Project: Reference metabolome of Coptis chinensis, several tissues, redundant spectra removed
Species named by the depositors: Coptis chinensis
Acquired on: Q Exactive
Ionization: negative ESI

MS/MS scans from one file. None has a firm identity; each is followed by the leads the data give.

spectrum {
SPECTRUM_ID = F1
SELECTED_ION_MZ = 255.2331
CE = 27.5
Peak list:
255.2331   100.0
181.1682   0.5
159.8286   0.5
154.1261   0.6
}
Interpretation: Ion formula C16H31O2-; adduct and structure open.

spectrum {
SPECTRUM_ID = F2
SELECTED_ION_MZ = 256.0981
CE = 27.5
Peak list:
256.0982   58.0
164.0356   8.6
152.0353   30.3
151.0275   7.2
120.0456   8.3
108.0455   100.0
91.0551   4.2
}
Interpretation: [M-H]- of C15H15NO3, probably O=C(O)c1ccc(O)c(NCCc2ccccc2)c1. Likely class: Benzene and substituted derivatives.
Structure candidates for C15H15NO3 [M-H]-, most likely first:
- O=C(O)c1ccc(O)c(NCCc2ccccc2)c1: 84%
- none of these: 16%

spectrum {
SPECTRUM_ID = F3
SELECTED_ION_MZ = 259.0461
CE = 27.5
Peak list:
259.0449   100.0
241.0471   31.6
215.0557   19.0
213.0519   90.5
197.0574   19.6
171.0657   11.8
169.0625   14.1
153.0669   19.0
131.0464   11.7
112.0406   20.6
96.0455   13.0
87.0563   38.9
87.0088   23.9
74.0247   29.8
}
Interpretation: Precursor loses CO2 to 215.0557. By mass alone: 112.0406 C5H6NO2-, 96.0455 C5H6NO-, 87.0088 C3H3O3-, 74.0247 C2H4NO2-.

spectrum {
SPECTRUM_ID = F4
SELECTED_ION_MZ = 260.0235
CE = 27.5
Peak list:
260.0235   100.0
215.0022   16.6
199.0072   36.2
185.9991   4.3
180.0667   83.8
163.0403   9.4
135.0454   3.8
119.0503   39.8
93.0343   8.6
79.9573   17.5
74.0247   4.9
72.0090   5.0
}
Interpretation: [M-H]- of C9H11NO6S, probably tyrosine O-sulfate, NC(Cc1ccc(OS(=O)(=O)O)cc1)C(=O)O. Likely class: Carboxylic acids and derivatives.
Structure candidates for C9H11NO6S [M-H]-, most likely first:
- tyrosine O-sulfate, NC(Cc1ccc(OS(=O)(=O)O)cc1)C(=O)O: 78%
- none of these: 22%

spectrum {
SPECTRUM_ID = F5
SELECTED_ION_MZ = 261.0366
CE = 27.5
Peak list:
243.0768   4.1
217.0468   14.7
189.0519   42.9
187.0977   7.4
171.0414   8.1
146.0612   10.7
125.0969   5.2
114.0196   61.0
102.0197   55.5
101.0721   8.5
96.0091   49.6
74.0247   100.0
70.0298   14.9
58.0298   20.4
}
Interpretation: Best ion formula, uncertain: C8H9N2O8-. Likely class: Carboxylic acids and derivatives.
Structure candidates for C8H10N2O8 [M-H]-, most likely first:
- 2,6-diamino-5,8-dioxo-1,4-dioxocane-2,3-dicarboxylic acid, NC1CC(=O)OC(N)(C(=O)O)C(C(=O)O)OC1=O: 12%
- NC1CC(=O)OOC(=O)CC(N)(C(=O)O)OC1=O: 7%
- none of these: 81%

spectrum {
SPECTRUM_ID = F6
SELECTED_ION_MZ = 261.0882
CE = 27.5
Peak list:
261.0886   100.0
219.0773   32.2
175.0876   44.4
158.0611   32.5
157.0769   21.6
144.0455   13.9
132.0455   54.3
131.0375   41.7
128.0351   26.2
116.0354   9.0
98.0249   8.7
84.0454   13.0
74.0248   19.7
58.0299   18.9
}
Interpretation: [M-H]- of C13H14N2O4; a weak lead is 2-acetamido-3-(5-hydroxy-1H-indol-3-yl)propanoic acid, CC(=O)NC(Cc1c[nH]c2ccc(O)cc12)C(=O)O or something close to it.
Structure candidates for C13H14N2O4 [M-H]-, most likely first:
- 2-acetamido-3-(5-hydroxy-1H-indol-3-yl)propanoic acid, CC(=O)NC(Cc1c[nH]c2ccc(O)cc12)C(=O)O: 13%
- 2-acetamido-3-(2-oxo-1,3-dihydroindol-3-yl)propanoic acid, CC(=O)NC(CC1C(=O)Nc2ccccc21)C(=O)O: 12%
- CC(=O)NC(Cc1c[nH]c2cc(O)ccc12)C(=O)O: 4%
- none of these: 71%

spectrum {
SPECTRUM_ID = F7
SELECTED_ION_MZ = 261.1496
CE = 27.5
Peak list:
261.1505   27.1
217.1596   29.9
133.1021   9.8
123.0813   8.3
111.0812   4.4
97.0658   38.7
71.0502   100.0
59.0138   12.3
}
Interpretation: A weak lead: FA 16:5;O, C16H22O3, [M-H]-.

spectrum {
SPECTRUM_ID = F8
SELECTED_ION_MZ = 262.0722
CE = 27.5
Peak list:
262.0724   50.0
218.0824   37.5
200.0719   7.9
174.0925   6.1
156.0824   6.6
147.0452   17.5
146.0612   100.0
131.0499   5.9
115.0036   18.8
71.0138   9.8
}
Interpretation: [M-H]- of C13H13NO5; best candidate, uncertain: 2-[[(E)-3-phenylprop-2-enoyl]amino]butanedioic acid, O=C(O)CC(NC(=O)C=Cc1ccccc1)C(=O)O.
Structure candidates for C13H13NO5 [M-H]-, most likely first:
- 2-[[(E)-3-phenylprop-2-enoyl]amino]butanedioic acid, O=C(O)CC(NC(=O)C=Cc1ccccc1)C(=O)O: 64%
- none of these: 36%

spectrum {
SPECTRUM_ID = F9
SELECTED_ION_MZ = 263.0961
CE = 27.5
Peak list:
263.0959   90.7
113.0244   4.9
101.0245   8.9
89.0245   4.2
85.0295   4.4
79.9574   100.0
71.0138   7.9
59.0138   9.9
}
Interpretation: Best ion formula, uncertain: C11H19O5S-.

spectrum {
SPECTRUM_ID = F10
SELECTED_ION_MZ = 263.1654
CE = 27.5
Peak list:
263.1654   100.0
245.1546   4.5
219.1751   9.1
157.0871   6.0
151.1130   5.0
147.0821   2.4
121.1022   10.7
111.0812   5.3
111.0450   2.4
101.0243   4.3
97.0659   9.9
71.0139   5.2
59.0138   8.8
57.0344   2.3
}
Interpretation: A weak lead: FA 16:4;O, C16H24O3, [M-H]-.

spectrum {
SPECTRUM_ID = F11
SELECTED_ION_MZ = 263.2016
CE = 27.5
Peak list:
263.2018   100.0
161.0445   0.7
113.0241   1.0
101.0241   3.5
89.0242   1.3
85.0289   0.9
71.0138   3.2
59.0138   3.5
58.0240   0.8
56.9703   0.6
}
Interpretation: A weak lead: FA 17:3, C17H28O2, [M-H]-.

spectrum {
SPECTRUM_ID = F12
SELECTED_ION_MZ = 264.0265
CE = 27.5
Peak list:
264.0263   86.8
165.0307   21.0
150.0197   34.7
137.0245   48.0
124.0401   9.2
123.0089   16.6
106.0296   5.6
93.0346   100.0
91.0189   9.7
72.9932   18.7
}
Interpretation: Ranked ion formulas (unconfirmed): C10H6N3O6-, score 0.88. The first would be C10H7N3O6 as [M-H]-. By mass alone: 93.0346 C6H5O-, 72.9932 C2HO3-.

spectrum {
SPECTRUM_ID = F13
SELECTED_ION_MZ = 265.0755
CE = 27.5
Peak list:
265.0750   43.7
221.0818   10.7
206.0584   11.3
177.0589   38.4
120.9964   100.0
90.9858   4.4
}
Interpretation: Ranked ion formulas (unconfirmed): C10H17O6S-, score 0.12.

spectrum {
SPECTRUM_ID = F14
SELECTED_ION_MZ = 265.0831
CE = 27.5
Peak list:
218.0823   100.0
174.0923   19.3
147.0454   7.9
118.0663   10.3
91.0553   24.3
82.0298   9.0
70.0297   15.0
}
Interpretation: Ion C12H13N2O5-, likely [M-H]- of C12H14N2O5; structure open.

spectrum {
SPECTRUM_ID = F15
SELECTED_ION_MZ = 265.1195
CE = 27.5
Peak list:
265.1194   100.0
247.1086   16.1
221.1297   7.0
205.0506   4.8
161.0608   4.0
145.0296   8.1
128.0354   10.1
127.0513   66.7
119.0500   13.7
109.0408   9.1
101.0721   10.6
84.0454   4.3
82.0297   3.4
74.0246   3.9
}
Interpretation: [M-H]- of C13H18N2O4; best candidate, uncertain: gamma-glutamyltyramine, NC(CCC(=O)NCCc1ccc(O)cc1)C(=O)O. Likely class: Carboxylic acids and derivatives.
Structure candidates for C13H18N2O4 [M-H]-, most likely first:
- gamma-glutamyltyramine, NC(CCC(=O)NCCc1ccc(O)cc1)C(=O)O: 67%
- NC(CCC(=O)O)C(=O)NC1CCCc2occc21: 3%
- none of these: 30%
